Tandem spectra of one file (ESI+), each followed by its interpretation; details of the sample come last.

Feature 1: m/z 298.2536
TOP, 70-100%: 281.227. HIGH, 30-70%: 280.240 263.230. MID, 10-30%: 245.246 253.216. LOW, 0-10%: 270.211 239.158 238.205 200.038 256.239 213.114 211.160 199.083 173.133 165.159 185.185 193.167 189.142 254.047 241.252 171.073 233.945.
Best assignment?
Best ion formula, uncertain: C21H32N+. Retention 11.9 min.

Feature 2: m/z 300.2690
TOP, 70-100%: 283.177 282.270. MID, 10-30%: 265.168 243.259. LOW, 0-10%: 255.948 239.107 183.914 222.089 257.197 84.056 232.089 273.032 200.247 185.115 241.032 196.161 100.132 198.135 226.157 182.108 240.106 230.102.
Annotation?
Best ion formula, uncertain: C21H34N+. This scan alone may not settle the call. Some main peaks are unassigned, so the spectrum may be mixed. Retention 12.7 min.

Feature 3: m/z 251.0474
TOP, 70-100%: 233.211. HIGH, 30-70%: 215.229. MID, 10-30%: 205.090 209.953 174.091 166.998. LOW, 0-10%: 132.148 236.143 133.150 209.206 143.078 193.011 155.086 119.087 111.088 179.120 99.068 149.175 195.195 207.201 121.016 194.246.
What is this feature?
Best ion formula, uncertain: C12H12O4P+. This scan alone may not settle the call. Some main peaks are unassigned, so the spectrum may be mixed. Retention 12.4 min.

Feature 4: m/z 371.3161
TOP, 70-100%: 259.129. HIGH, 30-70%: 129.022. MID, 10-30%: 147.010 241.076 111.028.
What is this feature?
The ion is C22H43O4+. This scan alone may not settle the call. Some main peaks are unassigned, so the spectrum may be mixed. Retention 12.2 min.

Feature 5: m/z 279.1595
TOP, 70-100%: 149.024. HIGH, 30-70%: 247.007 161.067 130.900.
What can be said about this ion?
Likely formula C16H22O4 ([M+H]+, ion C16H23O4+). Retention 12.0 min.

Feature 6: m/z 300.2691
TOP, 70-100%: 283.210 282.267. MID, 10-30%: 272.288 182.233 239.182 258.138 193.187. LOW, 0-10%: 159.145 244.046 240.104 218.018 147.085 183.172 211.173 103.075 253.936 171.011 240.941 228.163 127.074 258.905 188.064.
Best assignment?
Best ion formula, uncertain: C21H34N+. This scan alone may not settle the call. Some main peaks are unassigned, so the spectrum may be mixed. Retention 12.5 min.

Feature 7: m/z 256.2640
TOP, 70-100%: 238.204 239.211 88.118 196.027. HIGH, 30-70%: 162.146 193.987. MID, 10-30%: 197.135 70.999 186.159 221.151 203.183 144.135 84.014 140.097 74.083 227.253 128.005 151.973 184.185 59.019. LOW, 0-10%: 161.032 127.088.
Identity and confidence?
Best ion formula, uncertain: C16H34NO+. This scan alone may not settle the call. Some main peaks are unassigned, so the spectrum may be mixed. Retention 12.9 min.

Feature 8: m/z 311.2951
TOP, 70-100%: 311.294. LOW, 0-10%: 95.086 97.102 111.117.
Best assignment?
Likely formula C20H38O2 ([M+H]+, ion C20H39O2+). Retention 12.2 min.
Assigned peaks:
- 311.294 C20H39O2+ (precursor)
- 111.117 C8H15+
- 97.102 C7H13+
- 95.086 C7H11+
Chance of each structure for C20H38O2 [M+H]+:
- oleyl acetate, CCCCCCCCC=CCCCCCCCCOC(C)=O: 0.37
- 13E-Octadecenyl acetate, CCCCC=CCCCCCCCCCCCCOC(C)=O: 0.06
- octadec-17-enyl acetate, C=CCCCCCCCCCCCCCCCCOC(C)=O: 0.04
- 2-[(9Z,12Z)-octadeca-9,12-dienoxy]ethanol, CCCCCC=CCC=CCCCCCCCCOCCO: 0.03
- something else: 0.50

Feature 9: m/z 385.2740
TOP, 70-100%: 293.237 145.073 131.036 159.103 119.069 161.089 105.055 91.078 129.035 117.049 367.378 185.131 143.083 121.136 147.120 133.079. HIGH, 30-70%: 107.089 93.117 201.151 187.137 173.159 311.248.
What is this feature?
The ion is C25H37O3+. This scan alone may not settle the call. Some main peaks are unassigned, so the spectrum may be mixed. Retention 11.9 min.

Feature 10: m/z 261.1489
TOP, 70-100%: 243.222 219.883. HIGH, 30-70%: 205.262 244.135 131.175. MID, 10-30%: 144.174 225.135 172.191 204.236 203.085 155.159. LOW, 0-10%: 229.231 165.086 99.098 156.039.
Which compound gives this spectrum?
Best ion formula, uncertain: C16H21O3+. This scan alone may not settle the call. Some main peaks are unassigned, so the spectrum may be mixed. Retention 12.0 min.

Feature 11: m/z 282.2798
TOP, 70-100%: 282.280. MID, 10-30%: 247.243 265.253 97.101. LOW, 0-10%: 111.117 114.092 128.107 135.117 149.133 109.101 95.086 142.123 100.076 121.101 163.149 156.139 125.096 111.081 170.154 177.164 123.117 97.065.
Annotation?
Tentatively the lipid FA 18:1 amide (C18H35NO, [M+H]+). Retention 12.3 min.
Assigned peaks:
- 282.280 C18H36NO+ (precursor)
- 265.253 C18H33O+
- 247.243 C18H31+
- 170.154 C10H20NO+
- 156.139 C9H18NO+
- 149.133 C11H17+
- 142.123 C8H16NO+
- 135.117 C10H15+
- 128.107 C7H14NO+
- 125.096 C8H13O+
- 123.117 C9H15+
- 121.101 C9H13+
- 114.092 C6H12NO+
- 111.117 C8H15+
- 111.081 C7H11O+
- 109.101 C8H13+
- 100.076 C5H10NO+
- 97.101 C7H13+
- 97.065 C6H9O+
- 95.086 C7H11+

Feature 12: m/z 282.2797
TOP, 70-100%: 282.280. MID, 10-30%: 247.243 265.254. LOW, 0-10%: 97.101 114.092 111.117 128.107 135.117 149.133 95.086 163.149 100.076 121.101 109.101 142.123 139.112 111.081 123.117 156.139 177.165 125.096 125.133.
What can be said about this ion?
Tentatively the lipid FA 18:1 amide (C18H35NO, [M+H]+). Retention 12.7 min.
Assigned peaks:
- 282.280 C18H36NO+ (precursor)
- 265.254 C18H33O+
- 247.243 C18H31+
- 156.139 C9H18NO+
- 149.133 C11H17+
- 142.123 C8H16NO+
- 139.112 C9H15O+
- 135.117 C10H15+
- 128.107 C7H14NO+
- 125.133 C9H17+
- 125.096 C8H13O+
- 123.117 C9H15+
- 121.101 C9H13+
- 114.092 C6H12NO+
- 111.117 C8H15+
- 111.081 C7H11O+
- 109.101 C8H13+
- 100.076 C5H10NO+
- 97.101 C7H13+
- 95.086 C7H11+

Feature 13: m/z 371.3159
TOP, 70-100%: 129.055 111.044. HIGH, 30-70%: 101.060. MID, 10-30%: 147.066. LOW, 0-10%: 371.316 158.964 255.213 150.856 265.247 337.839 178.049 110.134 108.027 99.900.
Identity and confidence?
[M+H]+ of C22H42O4, probably Di(2-ethylhexyl) adipate, CCCCC(CC)COC(=O)CCCCC(=O)OCC(CC)CCCC. Class: Fatty Acyls. Retention 12.4 min.
Assigned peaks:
- 371.316 C22H43O4+ (precursor)
- 147.066 C6H11O4+
- 129.055 C6H9O3+
- 111.044 C6H7O2+
- 101.060 C5H9O2+
Chance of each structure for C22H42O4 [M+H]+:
- Di(2-ethylhexyl) adipate, CCCCC(CC)COC(=O)CCCCC(=O)OCC(CC)CCCC: 0.75
- Dioctyl adipate, CCCCCCCCOC(=O)CCCCC(=O)OCCCCCCCC: 0.07
- something else: 0.18

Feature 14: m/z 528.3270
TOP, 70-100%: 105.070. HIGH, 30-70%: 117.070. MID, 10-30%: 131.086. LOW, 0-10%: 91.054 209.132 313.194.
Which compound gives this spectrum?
By mass alone: 131.086 C10H11+, 117.070 C9H9+, 105.070 C8H9+. No confident formula. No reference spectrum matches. Retention 12.1 min.

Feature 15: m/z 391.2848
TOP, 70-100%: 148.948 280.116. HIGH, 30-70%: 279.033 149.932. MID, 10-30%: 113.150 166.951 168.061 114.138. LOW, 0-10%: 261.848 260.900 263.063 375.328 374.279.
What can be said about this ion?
The ion is C24H39O4+. This scan alone may not settle the call. Some main peaks are unassigned, so the spectrum may be mixed. Retention 12.0 min.

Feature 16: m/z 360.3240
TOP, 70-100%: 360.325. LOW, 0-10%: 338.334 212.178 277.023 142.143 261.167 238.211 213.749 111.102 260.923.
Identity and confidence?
Best ion formula, uncertain: C22H43NNaO+. This ion alone may not settle the call. Retention 12.8 min.

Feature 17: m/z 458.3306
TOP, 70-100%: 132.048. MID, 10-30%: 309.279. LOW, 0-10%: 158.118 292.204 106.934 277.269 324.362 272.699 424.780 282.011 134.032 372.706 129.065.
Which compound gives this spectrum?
By mass alone: 158.118 C8H16NO2+. Tentative formulas, best first: C25H48NO4S+, score 0.42. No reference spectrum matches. Retention 12.6 min.

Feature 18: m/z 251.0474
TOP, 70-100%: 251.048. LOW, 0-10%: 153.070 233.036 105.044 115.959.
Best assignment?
Likely formula C12H11O4P ([M+H]+, ion C12H12O4P+). Retention 12.4 min.
Assigned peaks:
- 251.048 C12H12O4P+ (precursor)
- 233.036 C12H10O3P+
- 153.070 C12H9+
Chance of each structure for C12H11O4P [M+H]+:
- (4-phenylphenyl) dihydrogen phosphate, O=P(O)(O)Oc1ccc(-c2ccccc2)cc1: 0.35
- (2-phenoxyphenyl)phosphonic acid, O=P(O)(O)c1ccccc1Oc1ccccc1: 0.04
- (3-phenylphenyl) dihydrogen phosphate, O=P(O)(O)Oc1cccc(-c2ccccc2)c1: 0.04
- [2-(4-hydroxyphenyl)phenyl]phosphonic acid, O=P(O)(O)c1ccccc1-c1ccc(O)cc1: 0.03
- something else: 0.54

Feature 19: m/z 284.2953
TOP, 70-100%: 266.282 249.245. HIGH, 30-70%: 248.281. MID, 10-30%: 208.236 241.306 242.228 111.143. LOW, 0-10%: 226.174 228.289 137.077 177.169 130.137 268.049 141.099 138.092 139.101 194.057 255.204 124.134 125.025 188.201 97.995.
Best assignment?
Best ion formula, uncertain: C18H38NO+. Retention 12.2 min.

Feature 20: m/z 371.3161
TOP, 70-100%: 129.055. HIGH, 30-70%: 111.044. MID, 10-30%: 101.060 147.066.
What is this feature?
[M+H]+ of C22H42O4, probably Di(2-ethylhexyl) adipate, CCCCC(CC)COC(=O)CCCCC(=O)OCC(CC)CCCC. Class: Fatty Acyls. Retention 12.2 min.
Assigned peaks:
- 147.066 C6H11O4+
- 129.055 C6H9O3+
- 111.044 C6H7O2+
- 101.060 C5H9O2+
Chance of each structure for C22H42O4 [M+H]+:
- Di(2-ethylhexyl) adipate, CCCCC(CC)COC(=O)CCCCC(=O)OCC(CC)CCCC: 0.76
- Dioctyl adipate, CCCCCCCCOC(=O)CCCCC(=O)OCCCCCCCC: 0.07
- something else: 0.17

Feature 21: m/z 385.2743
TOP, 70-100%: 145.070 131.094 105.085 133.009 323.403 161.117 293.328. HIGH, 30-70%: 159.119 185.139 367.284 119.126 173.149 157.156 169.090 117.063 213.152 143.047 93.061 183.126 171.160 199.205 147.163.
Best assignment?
The ion is C25H37O3+. This scan alone may not settle the call. Some main peaks are unassigned, so the spectrum may be mixed. Retention 12.0 min.

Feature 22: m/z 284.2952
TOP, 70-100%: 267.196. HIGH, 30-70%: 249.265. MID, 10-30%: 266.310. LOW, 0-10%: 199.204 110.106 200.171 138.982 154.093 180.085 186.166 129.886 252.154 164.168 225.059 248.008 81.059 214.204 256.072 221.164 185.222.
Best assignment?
Best ion formula, uncertain: C18H38NO+. Some main peaks are unassigned, so the spectrum may be mixed. Retention 12.4 min.

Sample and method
Organism or sample type: Homo sapiens
MS platform: LTQ Orbitrap Velos
Material: cells
Strain: HEK293T-ACE2
Treatment: mock infection
Project: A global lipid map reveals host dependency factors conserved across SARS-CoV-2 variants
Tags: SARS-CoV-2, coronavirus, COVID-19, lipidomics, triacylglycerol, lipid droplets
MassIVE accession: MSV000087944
